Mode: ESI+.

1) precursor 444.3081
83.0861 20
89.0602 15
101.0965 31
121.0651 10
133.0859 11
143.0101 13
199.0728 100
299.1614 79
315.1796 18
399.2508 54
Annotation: C20H47NO7P+; most likely C20H43O7P as [M+NH4]+. No structure assigned. tR 10.4 min.
Assigned peaks: m/z 399.2508 C18H40O7P+ | m/z 199.0728 C6H16O5P+ | m/z 143.0101 C2H8O5P+ | m/z 133.0859 C6H13O3+ | m/z 121.0651 C8H9O+ | m/z 101.0965 C6H13O+ | m/z 89.0602 C4H9O2+ | m/z 83.0861 C6H11+
Candidates for C20H43O7P [M+NH4]+, with the chance of each: CCCCCCOCCOP(=O)(OCCOCCCC)OCCOCCCC (in silico) 10% | not listed 90%

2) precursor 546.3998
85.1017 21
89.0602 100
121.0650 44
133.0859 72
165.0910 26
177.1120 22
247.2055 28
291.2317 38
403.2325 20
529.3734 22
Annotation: [M+NH4]+ of C29H52O8; a weak lead is CCCCCCCCCc1ccc(OCCOCCOCCOCCOCCOCCOCCO)cc1 or something close to it. tR 10.6 min.
Assigned peaks: m/z 529.3734 C29H53O8+ | m/z 403.2325 C20H35O8+ | m/z 291.2317 C19H31O2+ | m/z 247.2055 C17H27O+ | m/z 165.0910 C10H13O2+ | m/z 121.0650 C8H9O+ | m/z 85.1017 C6H13+
Candidates for C29H52O8 [M+NH4]+, with the chance of each: CCCCCCCCCc1ccc(OCCOCCOCCOCCOCCOCCOCCO)cc1 22% | CCCCCCC(C)(C)c1ccc(OCCOCCOCCOCCOCCOCCOCCO)cc1 18% | not listed 60%

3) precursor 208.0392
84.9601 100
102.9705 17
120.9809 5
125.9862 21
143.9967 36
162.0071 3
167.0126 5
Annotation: Likely calcium adduct ion: CaC7H10N3O2+. tR 9.1 min.

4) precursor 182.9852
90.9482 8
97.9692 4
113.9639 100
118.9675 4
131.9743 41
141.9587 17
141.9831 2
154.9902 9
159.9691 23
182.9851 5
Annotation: Likely inorganic or metal-containing ion. tR 10.1 min.

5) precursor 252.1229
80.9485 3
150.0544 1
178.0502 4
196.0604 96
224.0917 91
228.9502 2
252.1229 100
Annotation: [M+H]+ of C13H17NO4, probably CCOC(=O)c1cc(C(=O)OCC)c(C)nc1C. Likely class: Pyridines and derivatives. tR 8.8 min.
Assigned peaks: m/z 252.1229 C13H18NO4+ (precursor) | m/z 224.0917 C11H14NO4+ | m/z 196.0604 C9H10NO4+
Candidates for C13H17NO4 [M+H]+, with the chance of each: CCOC(=O)c1cc(C(=O)OCC)c(C)nc1C 73% | diethyl 2-ethylpyridine-3,5-dicarboxylate, CCOC(=O)c1cnc(CC)c(C(=O)OCC)c1 8% | not listed 19%

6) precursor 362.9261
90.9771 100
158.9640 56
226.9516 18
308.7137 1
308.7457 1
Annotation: Likely inorganic or metal-containing ion. tR 9.8 min.

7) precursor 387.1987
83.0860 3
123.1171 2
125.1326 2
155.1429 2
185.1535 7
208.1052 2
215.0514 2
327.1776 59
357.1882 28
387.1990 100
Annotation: Tentative composition C17H32NaO8+. tR 10.3 min.

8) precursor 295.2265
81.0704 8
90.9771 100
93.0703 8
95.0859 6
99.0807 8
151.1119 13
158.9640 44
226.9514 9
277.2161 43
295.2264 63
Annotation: C18H31O3+; most likely C18H30O3 as [M+H]+. No structure assigned. Some main peaks are unassigned, so the spectrum may be mixed. tR 8.9 min.

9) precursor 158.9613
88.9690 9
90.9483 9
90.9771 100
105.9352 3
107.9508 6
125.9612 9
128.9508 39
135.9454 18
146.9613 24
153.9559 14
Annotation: Likely inorganic or metal-containing ion. tR 8.9 min.

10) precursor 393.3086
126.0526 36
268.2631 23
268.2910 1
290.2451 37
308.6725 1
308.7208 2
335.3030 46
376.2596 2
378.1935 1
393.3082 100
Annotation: Tentative composition C21H42N2NaO3+. tR 9.5 min.

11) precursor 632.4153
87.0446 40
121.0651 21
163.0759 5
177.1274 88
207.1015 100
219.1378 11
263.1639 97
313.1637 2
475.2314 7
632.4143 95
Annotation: C36H58NO8+; most likely C36H54O8 as [M+NH4]+. No structure assigned. tR 10.6 min.
Assigned peaks: m/z 632.4143 C36H58NO8+ (precursor) | m/z 263.1639 C16H23O3+ | m/z 219.1378 C14H19O2+ | m/z 207.1015 C12H15O3+ | m/z 177.1274 C12H17O+ | m/z 163.0759 C10H11O2+ | m/z 121.0651 C8H9O+ | m/z 87.0446 C4H7O2+
Candidates for C36H54O8 [M+NH4]+, with the chance of each: Cc1cc(CCC(=O)OCCOCCCCOCCOC(=O)CCc2cc(C)c(O)c(C(C)(C)C)c2)cc(C(C)(C)C)c1O (in silico) 16% | not listed 84%

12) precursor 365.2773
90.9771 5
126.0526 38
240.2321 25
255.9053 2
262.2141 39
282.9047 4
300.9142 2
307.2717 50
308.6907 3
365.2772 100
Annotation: Composition C19H38N2NaO3+; not identified further. tR 8.5 min.
Assigned peaks: m/z 365.2772 C19H38N2NaO3+ (precursor) | m/z 262.2141 C15H29NNaO+ | m/z 240.2321 C15H30NO+ | m/z 126.0526 C4H9NNaO2+

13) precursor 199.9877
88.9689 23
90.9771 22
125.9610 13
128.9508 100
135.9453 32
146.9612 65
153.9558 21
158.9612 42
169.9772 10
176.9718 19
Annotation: Likely inorganic or metal-containing ion. tR 9.3 min.

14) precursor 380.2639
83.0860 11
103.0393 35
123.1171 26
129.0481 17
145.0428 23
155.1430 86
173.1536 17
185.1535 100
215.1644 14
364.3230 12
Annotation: Tentative composition C18H38NO7+. tR 10.3 min.
Assigned peaks: m/z 215.1644 C12H23O3+ | m/z 185.1535 C11H21O2+ | m/z 173.1536 C10H21O2+ | m/z 155.1430 C10H19O+ | m/z 123.1171 C9H15+ | m/z 103.0393 C4H7O3+ | m/z 83.0860 C6H11+

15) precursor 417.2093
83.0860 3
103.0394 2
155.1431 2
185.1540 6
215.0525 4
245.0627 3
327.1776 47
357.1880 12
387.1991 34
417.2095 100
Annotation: Composition C18H34NaO9+; not identified further. This ion alone may not settle the call. tR 10.3 min.

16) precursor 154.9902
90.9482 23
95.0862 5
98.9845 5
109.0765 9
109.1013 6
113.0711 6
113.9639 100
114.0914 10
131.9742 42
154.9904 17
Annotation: Likely inorganic or metal-containing ion. tR 10.1 min.

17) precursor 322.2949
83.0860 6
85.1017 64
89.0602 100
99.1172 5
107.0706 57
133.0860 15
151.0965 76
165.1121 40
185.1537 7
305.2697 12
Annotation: [M+NH4]+ of C17H36O4; a weak lead is 2-[2-(2-undecoxyethoxy)ethoxy]ethanol, CCCCCCCCCCCOCCOCCOCCO or something close to it. Likely class: Organooxygen compounds. tR 10.6 min.
Assigned peaks: m/z 305.2697 C17H37O4+ | m/z 165.1121 C7H17O4+ | m/z 151.0965 C6H15O4+ | m/z 107.0706 C4H11O3+ | m/z 99.1172 C7H15+ | m/z 85.1017 C6H13+ | m/z 83.0860 C6H11+
Candidates for C17H36O4 [M+NH4]+, with the chance of each: 2-[2-(2-undecoxyethoxy)ethoxy]ethanol, CCCCCCCCCCCOCCOCCOCCO 67% | 2-[2-[2-(9-methyldecoxy)ethoxy]ethoxy]ethanol, CC(C)CCCCCCCCOCCOCCOCCO 7% | not listed 26%

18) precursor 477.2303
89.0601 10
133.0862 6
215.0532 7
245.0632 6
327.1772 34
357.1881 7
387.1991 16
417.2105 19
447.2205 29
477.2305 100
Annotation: Tentative composition C20H38NaO11+. tR 10.4 min.
Assigned peaks: m/z 477.2305 C20H38NaO11+ (precursor) | m/z 447.2205 C19H36NaO10+ | m/z 417.2105 C18H34NaO9+ | m/z 387.1991 C17H32NaO8+ | m/z 245.0632 C8H14NaO7+ | m/z 215.0532 C7H12NaO6+ | m/z 133.0862 C6H13O3+ | m/z 89.0601 C4H9O2+

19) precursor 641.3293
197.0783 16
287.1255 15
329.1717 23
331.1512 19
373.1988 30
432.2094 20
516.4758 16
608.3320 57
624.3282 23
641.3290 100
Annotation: Tentative composition C34H50NaO10+. tR 10.4 min.

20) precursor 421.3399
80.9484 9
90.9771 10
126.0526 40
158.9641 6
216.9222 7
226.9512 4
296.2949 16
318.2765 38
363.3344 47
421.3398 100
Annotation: Composition C23H46N2NaO3+; not identified further. tR 10.2 min.

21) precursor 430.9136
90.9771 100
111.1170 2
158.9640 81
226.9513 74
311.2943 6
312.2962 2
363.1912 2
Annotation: Likely salt cluster ion: C6H6O12Na7+. tR 10.5 min.

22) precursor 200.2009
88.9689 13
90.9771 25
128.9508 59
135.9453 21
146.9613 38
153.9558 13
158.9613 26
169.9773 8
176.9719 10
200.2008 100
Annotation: Tentative composition C12H26NO+. Some main peaks are unassigned, so the spectrum may be mixed. tR 9.7 min.

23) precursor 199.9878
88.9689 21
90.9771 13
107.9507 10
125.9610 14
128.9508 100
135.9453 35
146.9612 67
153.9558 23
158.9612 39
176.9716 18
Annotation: Likely inorganic or metal-containing ion. tR 8.5 min.

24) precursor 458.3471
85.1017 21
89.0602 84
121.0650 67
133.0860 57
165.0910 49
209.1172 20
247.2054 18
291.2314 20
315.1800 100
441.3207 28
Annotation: Composition C25H48NO6+; not identified further. tR 10.6 min.
Assigned peaks: m/z 247.2054 C17H27O+ | m/z 209.1172 C12H17O3+ | m/z 165.0910 C10H13O2+ | m/z 121.0650 C8H9O+ | m/z 85.1017 C6H13+

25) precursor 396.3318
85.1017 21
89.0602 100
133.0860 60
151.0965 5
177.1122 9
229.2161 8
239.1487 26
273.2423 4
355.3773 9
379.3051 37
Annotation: [M+NH4]+ of C20H42O6; a weak lead is 2-[2-[2-[2-(2-decoxyethoxy)ethoxy]ethoxy]ethoxy]ethanol, CCCCCCCCCCOCCOCCOCCOCCOCCO or something close to it. Likely class: Organooxygen compounds. tR 10.3 min.
Assigned peaks: m/z 239.1487 C10H23O6+ | m/z 177.1122 C8H17O4+ | m/z 151.0965 C6H15O4+ | m/z 133.0860 C6H13O3+ | m/z 89.0602 C4H9O2+ | m/z 85.1017 C6H13+
Candidates for C20H42O6 [M+NH4]+, with the chance of each: 2-[2-[2-[2-(2-decoxyethoxy)ethoxy]ethoxy]ethoxy]ethanol, CCCCCCCCCCOCCOCCOCCOCCOCCO 51% | CCCCC(C)CCCCOCCOCCOCCOCCOCCO 6% | CCCCCCC(C)CCOCCOCCOCCOCCOCCO 5% | CC(C)CCCCCCCOCCOCCOCCOCCOCCO 4% | CCCCCC(C)CCCOCCOCCOCCOCCOCCO 4% | not listed 30%

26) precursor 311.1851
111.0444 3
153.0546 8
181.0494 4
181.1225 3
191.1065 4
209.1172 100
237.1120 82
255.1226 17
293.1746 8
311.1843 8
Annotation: C17H27O5+; most likely C17H26O5 as [M+H]+. No structure assigned. tR 9.1 min.
Assigned peaks: m/z 311.1843 C17H27O5+ (precursor) | m/z 293.1746 C17H25O4+ | m/z 255.1226 C13H19O5+ | m/z 237.1120 C13H17O4+ | m/z 209.1172 C12H17O3+ | m/z 191.1065 C12H15O2+ | m/z 181.0494 C9H9O4+ | m/z 153.0546 C8H9O3+

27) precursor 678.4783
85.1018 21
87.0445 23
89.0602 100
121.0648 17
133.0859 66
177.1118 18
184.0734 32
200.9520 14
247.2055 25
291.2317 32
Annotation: Not annotated. tR 10.5 min.

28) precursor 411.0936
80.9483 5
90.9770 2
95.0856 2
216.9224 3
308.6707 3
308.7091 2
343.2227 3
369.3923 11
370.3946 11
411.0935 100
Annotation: Unknown. tR 10.4 min.

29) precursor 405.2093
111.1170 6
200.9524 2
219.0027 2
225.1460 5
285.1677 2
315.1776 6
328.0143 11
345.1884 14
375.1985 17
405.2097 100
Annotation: Tentative composition C17H34NaO9+. tR 10.5 min.

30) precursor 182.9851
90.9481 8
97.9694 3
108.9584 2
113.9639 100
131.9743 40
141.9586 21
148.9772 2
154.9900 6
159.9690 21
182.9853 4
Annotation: Likely inorganic or metal-containing ion. tR 8.9 min.

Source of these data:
Mass spectrometer: Q Exactive
Method: Q Exactive, positive mode, top5 DDA
Run type: standard
Material: standard 7-hydroxy-L-NGG
Data set: Pseudonitzschia Cell Extracts 191228
